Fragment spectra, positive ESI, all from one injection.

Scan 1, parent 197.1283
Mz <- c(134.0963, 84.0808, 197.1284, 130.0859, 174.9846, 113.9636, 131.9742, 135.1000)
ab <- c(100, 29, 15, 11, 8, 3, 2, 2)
label <- c("C9H12N+ (CH5NO2 lost)", "C5H10N+", "C10H17N2O2+ (precursor)", "C6H12NO2+ (C4H5N lost)", NA, NA, NA, NA)
Annotation?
[M+H]+ of C10H16N2O2, probably alpha-Amino-1H-pyrrole-1-hexanoic acid, NC(CCCCn1cccc1)C(=O)O. Class: Carboxylic acids and derivatives. Confidence 0.72. RT 1.9 min.
Candidates for C10H16N2O2 [M+H]+, with the chance of each: alpha-Amino-1H-pyrrole-1-hexanoic acid, NC(CCCCn1cccc1)C(=O)O: 72% | not listed: 28%

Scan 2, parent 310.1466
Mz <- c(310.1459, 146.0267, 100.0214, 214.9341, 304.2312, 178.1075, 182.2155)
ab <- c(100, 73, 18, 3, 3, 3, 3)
label <- c("C16H24NO3S+ (precursor)", "C5H8NO2S+", "C4H6NS+", NA, NA, NA, NA)
What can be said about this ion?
Tentative composition C16H24NO3S+. This scan alone may not settle the call. Confidence 0.76. RT 1.9 min.

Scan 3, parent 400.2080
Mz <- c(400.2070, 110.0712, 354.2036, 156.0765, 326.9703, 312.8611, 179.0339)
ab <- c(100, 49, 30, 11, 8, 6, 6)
label <- c("C18H30N3O7+ (precursor)", "C5H8N3+", "C17H28N3O5+ (CH2O2 lost)", "C6H10N3O2+", NA, NA, "C9H7O4+")
Annotation?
C18H30N3O7+; most likely C18H29N3O7 as [M+H]+. No structure assigned. This scan alone may not settle the call. Confidence 0.74. RT 2.0 min.
Candidates for C18H29N3O7 [M+H]+, with the chance of each: O=C(CCCCCCCC(=O)OCC(O)CO)NC(Cc1cnc[nH]1)C(=O)O (in silico): 9% | CCC(CO)(CO)COC(=O)CCCCC(=O)NC(Cc1cnc[nH]1)C(=O)O (in silico): 3% | not listed: 88%

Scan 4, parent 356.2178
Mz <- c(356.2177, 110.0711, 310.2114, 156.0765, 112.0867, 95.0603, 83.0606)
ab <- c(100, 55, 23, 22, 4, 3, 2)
label <- c("C17H30N3O5+ (precursor)", "C5H8N3+", "C16H28N3O3+ (CH2O2 lost)", "C6H10N3O2+", "C5H10N3+", "C5H7N2+", NA)
Best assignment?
C17H30N3O5+; most likely C17H29N3O5 as [M+H]+. No structure assigned. Class: Carboxylic acids and derivatives. This scan alone may not settle the call. Confidence 0.77. RT 2.0 min.

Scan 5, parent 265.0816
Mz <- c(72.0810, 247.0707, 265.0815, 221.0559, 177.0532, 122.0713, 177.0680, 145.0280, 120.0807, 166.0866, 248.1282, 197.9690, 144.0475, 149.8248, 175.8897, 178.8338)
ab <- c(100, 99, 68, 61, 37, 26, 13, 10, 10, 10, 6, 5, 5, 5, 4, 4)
label <- c(NA, "C12H11N2O4+ (H2O lost)", "C12H13N2O5+ (precursor)", "C10H9N2O4+ (C2H4O lost)", NA, NA, NA, "C9H5O2+", "C8H10N+", "C9H12NO2+ (C3HNO3 lost)", NA, NA, NA, NA, NA, NA)
Identity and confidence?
Tentative composition C12H13N2O5+. Confidence 0.64. RT 2.0 min.

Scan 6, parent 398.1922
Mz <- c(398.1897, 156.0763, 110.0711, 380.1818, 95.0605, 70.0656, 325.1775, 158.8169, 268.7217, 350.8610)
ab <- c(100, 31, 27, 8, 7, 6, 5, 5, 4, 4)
label <- c("C18H28N3O7+ (precursor)", "C6H10N3O2+", "C5H8N3+", "C18H26N3O6+ (H2O lost)", "C5H7N2+", "C4H8N+", NA, NA, NA, NA)
Annotation?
C18H28N3O7+; most likely C18H27N3O7 as [M+H]+. No structure assigned. This scan alone may not settle the call. Confidence 0.87. RT 2.0 min.

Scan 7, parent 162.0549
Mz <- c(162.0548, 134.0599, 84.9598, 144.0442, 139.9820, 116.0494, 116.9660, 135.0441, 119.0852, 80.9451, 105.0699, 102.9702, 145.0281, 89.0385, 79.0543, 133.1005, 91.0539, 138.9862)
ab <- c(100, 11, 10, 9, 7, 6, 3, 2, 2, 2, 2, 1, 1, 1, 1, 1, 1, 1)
label <- c("C9H8NO2+ (precursor)", "C8H8NO+ (CO lost)", NA, "C9H6NO+ (H2O lost)", NA, "C8H6N+ (CH2O2 lost)", NA, "C8H7O2+ (HCN lost)", NA, NA, NA, NA, "C9H5O2+ (NH3 lost)", "C7H5+ (C2H3NO2 lost)", "C6H7+ (C3HNO2 lost)", NA, "C7H7+ (C2HNO2 lost)", NA)
Annotation?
Tentative composition C9H8NO2+. Confidence 0.60. RT 2.0 min.
Candidates for C9H7NO2 [M+H]+, with the chance of each: quinoline-2,6-diol, Oc1ccc2nc(O)ccc2c1: 6% | Quinoline-4,8-diol, Oc1ccnc2c(O)cccc12: 4% | 2,8-Quinolinediol, O=c1ccc2cccc(O)c2[nH]1: 4% | 2,4-Quinolinediol, Oc1cc(O)c2ccccc2n1: 4% | not listed: 82%

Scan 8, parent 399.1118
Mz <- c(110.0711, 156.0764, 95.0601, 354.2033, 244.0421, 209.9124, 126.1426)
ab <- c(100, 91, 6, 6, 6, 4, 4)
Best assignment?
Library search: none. Formula candidates: C19H19N4O4S+ (79% of fragment height). Top candidate: [M+H]+ of C19H18N4O4S. Assuming C19H19N4O4S+: peaks explained: 244.0421 C13H10NO2S+, 156.0764 C6H10N3O2+, 110.0711 C5H8N3+, 95.0601 C5H7N2+. RT 2.1 min.

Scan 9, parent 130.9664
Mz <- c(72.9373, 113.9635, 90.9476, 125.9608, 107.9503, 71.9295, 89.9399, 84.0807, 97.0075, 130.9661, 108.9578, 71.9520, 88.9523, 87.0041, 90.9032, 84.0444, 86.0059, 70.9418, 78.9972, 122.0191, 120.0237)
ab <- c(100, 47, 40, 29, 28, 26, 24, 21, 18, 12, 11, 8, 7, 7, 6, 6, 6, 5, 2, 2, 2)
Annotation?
Likely inorganic or metal-containing ion. Confidence 0.80. RT 2.1 min.

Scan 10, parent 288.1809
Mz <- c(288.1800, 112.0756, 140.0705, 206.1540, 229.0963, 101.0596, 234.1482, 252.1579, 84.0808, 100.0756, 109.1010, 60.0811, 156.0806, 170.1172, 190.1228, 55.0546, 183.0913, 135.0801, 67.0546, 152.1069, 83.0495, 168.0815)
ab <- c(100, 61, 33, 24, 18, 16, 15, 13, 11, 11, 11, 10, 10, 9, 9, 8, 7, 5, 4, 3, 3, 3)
label <- c("C14H26NO5+ (precursor)", "C6H10NO+", "C7H10NO2+", "C13H20NO+ (CH6O4 lost)", NA, "C5H9O2+", "C14H20NO2+ (3 H2O lost)", NA, "C5H10N+", "C5H10NO+", "C8H13+", "C3H10N+", "C11H10N+", "C9H16NO2+", "C12H16NO+ (C2H10O4 lost)", "C4H7+", NA, "C9H11O+", "C5H7+", "C9H14NO+", "C5H7O+", NA)
What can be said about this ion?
C14H26NO5+; most likely C14H25NO5 as [M+H]+. No structure assigned. This scan alone may not settle the call. Confidence 0.76. RT 2.1 min.

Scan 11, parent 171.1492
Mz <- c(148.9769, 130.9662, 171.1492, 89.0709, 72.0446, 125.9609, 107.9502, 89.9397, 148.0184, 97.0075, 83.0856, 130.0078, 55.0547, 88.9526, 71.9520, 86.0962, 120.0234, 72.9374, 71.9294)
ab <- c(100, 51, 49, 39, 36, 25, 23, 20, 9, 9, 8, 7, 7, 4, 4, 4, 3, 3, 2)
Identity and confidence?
Tentative composition C9H19N2O+. Some main peaks are unassigned, so the spectrum may be mixed. RT 2.1 min.

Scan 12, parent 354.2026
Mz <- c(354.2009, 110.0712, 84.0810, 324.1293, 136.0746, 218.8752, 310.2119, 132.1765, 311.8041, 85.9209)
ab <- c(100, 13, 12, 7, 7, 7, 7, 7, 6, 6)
label <- c("C17H28N3O5+ (precursor)", "C5H8N3+", "C5H10N+", NA, "C8H10NO+", NA, "C16H28N3O3+ (CO2 lost)", NA, NA, NA)
What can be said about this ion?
Tentative composition C17H28N3O5+. This scan alone may not settle the call. Confidence 0.68. RT 2.1 min.
Candidates for C17H27N3O5 [M+H]+, with the chance of each: O=C(O)CCCCCCCCCC(=O)NC(Cc1cnc[nH]1)C(=O)O (in silico): 8% | CCCCCC1OC(O)CC1n1cnc(CC(NC(C)=O)C(=O)O)c1: 6% | not listed: 86%

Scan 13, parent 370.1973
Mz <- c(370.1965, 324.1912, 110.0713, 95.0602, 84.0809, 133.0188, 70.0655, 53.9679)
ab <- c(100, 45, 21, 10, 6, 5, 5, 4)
label <- c("C17H28N3O6+ (precursor)", "C16H26N3O4+ (CH2O2 lost)", "C5H8N3+", "C5H7N2+", "C5H10N+", NA, "C4H8N+", NA)
What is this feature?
C17H28N3O6+; most likely C17H27N3O6 as [M+H]+. No structure assigned. Class: Carboxylic acids and derivatives. Confidence 0.87. RT 2.1 min.
Candidates for C17H27N3O6 [M+H]+, with the chance of each: O=C(O)CCCCCCCCC(O)C(=O)NC(Cc1cnc[nH]1)C(=O)O (in silico): 9% | O=C(O)CCCCCCCC(O)CC(=O)NC(Cc1cnc[nH]1)C(=O)O (in silico): 5% | not listed: 86%

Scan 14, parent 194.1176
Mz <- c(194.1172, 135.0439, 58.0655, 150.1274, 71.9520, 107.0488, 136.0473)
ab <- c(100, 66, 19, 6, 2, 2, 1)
label <- c("C11H16NO2+ (precursor)", "C8H7O2+ (C3H9N lost)", "C3H8N+", "C10H16N+ (CO2 lost)", NA, NA, NA)
What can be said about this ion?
[M]+ of C11H16NO2; a weak lead is (4-carboxyphenyl)methyl-trimethylazanium, C[N+](C)(C)Cc1ccc(C(=O)O)cc1 or something close to it. Confidence 0.52. RT 2.1 min.
Candidates for C11H16NO2 [M]+, with the chance of each: (4-carboxyphenyl)methyl-trimethylazanium, C[N+](C)(C)Cc1ccc(C(=O)O)cc1: 50% | (3-carboxyphenyl)methyl-trimethylazanium, C[N+](C)(C)Cc1cccc(C(=O)O)c1: 6% | not listed: 44%

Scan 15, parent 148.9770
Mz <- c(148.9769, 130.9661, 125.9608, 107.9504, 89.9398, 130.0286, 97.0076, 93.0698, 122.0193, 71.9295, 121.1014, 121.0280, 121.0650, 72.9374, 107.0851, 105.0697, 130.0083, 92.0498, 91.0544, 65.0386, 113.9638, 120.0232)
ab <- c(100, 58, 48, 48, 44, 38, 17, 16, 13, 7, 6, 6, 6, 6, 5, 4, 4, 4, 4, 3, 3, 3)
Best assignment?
Likely inorganic or metal-containing ion. Confidence 0.80. RT 2.1 min.

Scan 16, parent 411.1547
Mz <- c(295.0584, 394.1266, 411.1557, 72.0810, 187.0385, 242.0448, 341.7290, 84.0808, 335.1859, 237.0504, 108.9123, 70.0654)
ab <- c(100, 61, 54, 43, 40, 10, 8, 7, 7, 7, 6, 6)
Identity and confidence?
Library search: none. Formula candidates: C22H23N2O6+ (84% of fragment height); C14H27N4O8S+ (79% of fragment height). Assuming C22H23N2O6+: fragment formulas: 394.1266 C22H20NO6+, 295.0584 C17H11O5+, 242.0448 C13H8NO4+, 237.0504 C10H9N2O5+, 187.0385 C11H7O3+, 84.0808 C5H10N+, 72.0810 C4H10N+, 70.0654 C4H8N+. RT 2.2 min.

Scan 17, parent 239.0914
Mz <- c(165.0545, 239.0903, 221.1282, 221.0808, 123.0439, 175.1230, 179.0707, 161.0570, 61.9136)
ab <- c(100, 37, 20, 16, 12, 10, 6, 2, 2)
label <- c("C9H9O3+ (C3H6O2 lost)", "C12H15O5+ (precursor)", NA, "C12H13O4+ (H2O lost)", "C7H7O2+", NA, "C10H11O3+ (C2H4O2 lost)", NA, NA)
Which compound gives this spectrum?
C12H15O5+; most likely C12H14O5 as [M+H]+. No structure assigned. This scan alone may not settle the call. Confidence 0.70. RT 2.2 min.

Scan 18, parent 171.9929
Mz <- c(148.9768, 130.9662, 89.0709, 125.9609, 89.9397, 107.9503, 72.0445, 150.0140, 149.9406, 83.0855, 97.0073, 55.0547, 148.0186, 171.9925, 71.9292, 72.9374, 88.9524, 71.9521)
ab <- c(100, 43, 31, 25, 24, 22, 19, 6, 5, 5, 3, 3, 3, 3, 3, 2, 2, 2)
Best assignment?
Likely inorganic or metal-containing ion. Confidence 0.80. RT 2.2 min.

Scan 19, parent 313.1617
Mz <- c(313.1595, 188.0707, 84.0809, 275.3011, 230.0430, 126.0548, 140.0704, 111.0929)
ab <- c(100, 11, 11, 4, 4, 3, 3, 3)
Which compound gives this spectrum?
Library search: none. No formula scored well. Fragments with one fitting formula: 140.0704 C7H10NO2+, 126.0548 C6H8NO2+, 84.0809 C5H10N+. RT 2.2 min.

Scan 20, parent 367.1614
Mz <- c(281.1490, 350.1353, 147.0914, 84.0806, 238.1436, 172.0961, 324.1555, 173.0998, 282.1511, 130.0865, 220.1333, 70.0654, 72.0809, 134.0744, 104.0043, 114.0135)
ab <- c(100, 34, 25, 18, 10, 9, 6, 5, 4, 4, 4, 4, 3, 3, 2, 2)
label <- c("C14H21N2O4+ (C2H2N2O2 lost)", "C16H20N3O6+ (NH3 lost)", "C9H11N2+", "C5H10N+", "C13H20NO3+", "C8H14NO3+", "C15H22N3O5+ (HNCO lost)", NA, NA, "C6H12NO2+", "C13H18NO2+", NA, NA, NA, NA, NA)
Best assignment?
Tentative composition C16H23N4O6+. This scan alone may not settle the call. Confidence 0.79. RT 2.3 min.

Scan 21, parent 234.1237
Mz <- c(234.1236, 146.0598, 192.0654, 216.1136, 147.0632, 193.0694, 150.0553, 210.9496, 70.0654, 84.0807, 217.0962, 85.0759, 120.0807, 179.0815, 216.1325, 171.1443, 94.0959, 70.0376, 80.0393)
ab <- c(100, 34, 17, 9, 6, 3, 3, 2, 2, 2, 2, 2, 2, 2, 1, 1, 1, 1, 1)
label <- c("C12H16N3O2+ (precursor)", "C9H8NO+ (C3H8N2O lost)", NA, "C12H14N3O+ (H2O lost)", NA, NA, "C8H8NO2+ (C4H8N2 lost)", NA, "C4H8N+", "C5H10N+", "C12H13N2O2+ (NH3 lost)", "C4H9N2+", "C8H10N+", "C9H11N2O2+ (C3H5N lost)", NA, NA, NA, NA, NA)
What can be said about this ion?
Composition C12H16N3O2+; not identified further. This scan alone may not settle the call. Confidence 0.95. RT 2.3 min.

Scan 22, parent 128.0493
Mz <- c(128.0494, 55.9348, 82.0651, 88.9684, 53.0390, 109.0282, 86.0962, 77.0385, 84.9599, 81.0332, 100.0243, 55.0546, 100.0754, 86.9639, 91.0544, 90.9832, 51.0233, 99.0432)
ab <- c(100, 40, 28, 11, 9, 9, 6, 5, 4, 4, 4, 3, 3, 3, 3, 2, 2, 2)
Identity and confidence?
Composition C9H6N+; not identified further. Another ion of the same compound would help confirm this. RT 2.3 min.

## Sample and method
Organism or sample type: Mus musculus
MS platform: Q Exactive
Extract: methanol-water (1:1)
Sleep: ad libitum
Treatment: MV
Material: stool
Time: surgery
Strain: C57BL/6N
Latitude and longitude as deposited: 42.06 N, 87.67 W
Method: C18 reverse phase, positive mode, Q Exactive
Data set: ONR Primary - Stool
